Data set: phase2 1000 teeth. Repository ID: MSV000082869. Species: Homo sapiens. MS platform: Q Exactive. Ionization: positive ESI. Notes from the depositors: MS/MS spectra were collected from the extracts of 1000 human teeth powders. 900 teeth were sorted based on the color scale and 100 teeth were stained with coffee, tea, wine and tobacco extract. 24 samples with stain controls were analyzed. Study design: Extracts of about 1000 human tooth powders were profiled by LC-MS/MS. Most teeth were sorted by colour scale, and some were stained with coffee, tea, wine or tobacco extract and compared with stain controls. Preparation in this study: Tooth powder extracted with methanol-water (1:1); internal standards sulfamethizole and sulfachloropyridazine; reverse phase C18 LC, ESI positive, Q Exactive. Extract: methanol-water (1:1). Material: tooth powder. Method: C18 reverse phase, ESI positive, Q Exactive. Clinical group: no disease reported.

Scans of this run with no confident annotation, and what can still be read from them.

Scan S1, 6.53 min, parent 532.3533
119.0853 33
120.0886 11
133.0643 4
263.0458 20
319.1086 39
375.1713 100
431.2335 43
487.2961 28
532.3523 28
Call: Neutral losses: C2H7N to 487.2961. Ion formula probably C31H48NO6+. The selected precursor is its M+2 isotope peak.

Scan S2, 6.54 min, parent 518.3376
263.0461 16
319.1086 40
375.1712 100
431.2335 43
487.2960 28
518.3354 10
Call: Neutral losses: CH5N to 487.2960. Formula candidates: C30H49NO4P+ 0.38. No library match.

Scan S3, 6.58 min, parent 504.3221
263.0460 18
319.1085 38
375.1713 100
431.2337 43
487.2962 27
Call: Neutral losses: NH3 to 487.2962. Fragment formulas: 431.2337 C25H36O4P+, 375.1713 C21H28O4P+. Tentatively CC(C)(C)c1cc2c(c(C(C)(C)C)c1)OP(=O)(O)Oc1c(cc(C(C)(C)C)cc1C(C)(C)C)C2 (C29H43O4P, [M+NH4]+).
Chance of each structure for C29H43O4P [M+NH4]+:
  0.63 CC(C)(C)c1cc2c(c(C(C)(C)C)c1)OP(=O)(O)Oc1c(cc(C(C)(C)C)cc1C(C)(C)C)C2
  0.37 not listed

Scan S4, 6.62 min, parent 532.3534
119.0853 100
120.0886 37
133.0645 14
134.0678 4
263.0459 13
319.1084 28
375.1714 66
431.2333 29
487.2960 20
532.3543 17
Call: Neutral losses: C2H7N to 487.2960. Ion formula probably C31H48NO6+. The selected precursor is its M+2 isotope peak.

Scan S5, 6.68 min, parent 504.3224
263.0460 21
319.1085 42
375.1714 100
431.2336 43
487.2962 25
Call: Neutral losses: NH3 to 487.2962. Fragments: 431.2336 C25H36O4P+, 375.1714 C21H28O4P+, 319.1085 C17H20O4P+. Tentatively CC(C)(C)c1cc2c(c(C(C)(C)C)c1)OP(=O)(O)Oc1c(cc(C(C)(C)C)cc1C(C)(C)C)C2 (C29H43O4P, [M+NH4]+).
Chance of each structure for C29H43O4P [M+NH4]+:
  0.63 CC(C)(C)c1cc2c(c(C(C)(C)C)c1)OP(=O)(O)Oc1c(cc(C(C)(C)C)cc1C(C)(C)C)C2
  0.37 not listed

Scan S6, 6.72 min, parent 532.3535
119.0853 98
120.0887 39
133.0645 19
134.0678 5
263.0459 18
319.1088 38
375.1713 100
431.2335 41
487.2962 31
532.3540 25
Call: Neutral losses: C2H7N to 487.2962. Ion formula probably C31H48NO6+. The selected precursor is its M+2 isotope peak.

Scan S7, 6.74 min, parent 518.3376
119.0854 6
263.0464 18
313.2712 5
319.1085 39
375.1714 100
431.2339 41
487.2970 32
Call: Neutral losses: CH5N to 487.2970. Low-mass fragments fit 119.0854 C9H11+. No formula scored well. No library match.

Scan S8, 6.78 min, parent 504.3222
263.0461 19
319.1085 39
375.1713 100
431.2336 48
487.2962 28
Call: Neutral losses: NH3 to 487.2962. Tentatively CC(C)(C)c1cc2c(c(C(C)(C)C)c1)OP(=O)(O)Oc1c(cc(C(C)(C)C)cc1C(C)(C)C)C2 (C29H43O4P, [M+NH4]+).
Chance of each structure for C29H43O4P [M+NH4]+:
  0.63 CC(C)(C)c1cc2c(c(C(C)(C)C)c1)OP(=O)(O)Oc1c(cc(C(C)(C)C)cc1C(C)(C)C)C2
  0.37 not listed

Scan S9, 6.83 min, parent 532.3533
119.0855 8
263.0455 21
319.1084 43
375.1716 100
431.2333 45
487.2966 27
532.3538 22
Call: Neutral losses: C2H7N to 487.2966. Ion formula probably C31H48NO6+. The selected precursor is its M+2 isotope peak.

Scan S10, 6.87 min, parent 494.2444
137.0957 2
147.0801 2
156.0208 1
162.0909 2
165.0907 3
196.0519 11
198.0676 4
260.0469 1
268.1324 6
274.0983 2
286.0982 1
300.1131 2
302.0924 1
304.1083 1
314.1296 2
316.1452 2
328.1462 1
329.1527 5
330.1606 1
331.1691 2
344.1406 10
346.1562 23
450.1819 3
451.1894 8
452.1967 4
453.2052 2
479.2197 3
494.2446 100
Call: Neutral losses: C3H6 to 452.1967. Formula candidates: C29H37NO4P+ 0.30. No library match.

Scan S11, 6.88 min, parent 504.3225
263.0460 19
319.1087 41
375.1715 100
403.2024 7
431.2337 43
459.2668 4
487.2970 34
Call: Neutral losses: NH3 to 487.2970. Peaks explained: 431.2337 C25H36O4P+, 375.1715 C21H28O4P+, 319.1087 C17H20O4P+. Tentatively CC(C)(C)c1cc2c(c(C(C)(C)C)c1)OP(=O)(O)Oc1c(cc(C(C)(C)C)cc1C(C)(C)C)C2 (C29H43O4P, [M+NH4]+).
Chance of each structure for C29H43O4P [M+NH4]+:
  0.63 CC(C)(C)c1cc2c(c(C(C)(C)C)c1)OP(=O)(O)Oc1c(cc(C(C)(C)C)cc1C(C)(C)C)C2
  0.37 not listed

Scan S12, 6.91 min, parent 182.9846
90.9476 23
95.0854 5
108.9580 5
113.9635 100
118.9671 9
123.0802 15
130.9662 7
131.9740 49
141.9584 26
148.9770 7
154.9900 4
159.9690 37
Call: Reads as inorganic or metal-containing ion.

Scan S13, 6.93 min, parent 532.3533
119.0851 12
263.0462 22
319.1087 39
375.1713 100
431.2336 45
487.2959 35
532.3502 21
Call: Neutral losses: C2H7N to 487.2959. Ion formula probably C31H48NO6+. The selected precursor is its M+2 isotope peak.

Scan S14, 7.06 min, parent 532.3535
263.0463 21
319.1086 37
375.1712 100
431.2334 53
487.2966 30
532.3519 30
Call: Neutral losses: C2H7N to 487.2966. Formula candidates: C31H51NO4P+ 0.27. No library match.

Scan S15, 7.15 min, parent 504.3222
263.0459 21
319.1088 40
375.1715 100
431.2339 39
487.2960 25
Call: Neutral losses: NH3 to 487.2960. Fragments: 375.1715 C21H28O4P+, 319.1088 C17H20O4P+. Tentatively CC(C)(C)c1cc2c(c(C(C)(C)C)c1)OP(=O)(O)Oc1c(cc(C(C)(C)C)cc1C(C)(C)C)C2 (C29H43O4P, [M+NH4]+).
Chance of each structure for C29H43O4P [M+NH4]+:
  0.63 CC(C)(C)c1cc2c(c(C(C)(C)C)c1)OP(=O)(O)Oc1c(cc(C(C)(C)C)cc1C(C)(C)C)C2
  0.37 not listed

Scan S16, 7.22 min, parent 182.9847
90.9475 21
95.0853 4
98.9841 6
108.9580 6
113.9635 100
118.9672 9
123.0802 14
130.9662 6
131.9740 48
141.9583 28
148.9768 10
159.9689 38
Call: Reads as inorganic or metal-containing ion.

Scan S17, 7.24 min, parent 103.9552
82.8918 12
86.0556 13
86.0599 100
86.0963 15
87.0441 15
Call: No formula scored well. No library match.

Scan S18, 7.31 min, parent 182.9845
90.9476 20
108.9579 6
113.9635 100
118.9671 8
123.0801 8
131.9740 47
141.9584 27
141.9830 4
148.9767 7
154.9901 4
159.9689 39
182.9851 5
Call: Reads as inorganic or metal-containing ion.

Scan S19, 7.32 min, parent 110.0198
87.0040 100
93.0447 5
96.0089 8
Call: Reads as magnesium adduct ion (MgC2H4N3O+). This scan alone may not settle the call.
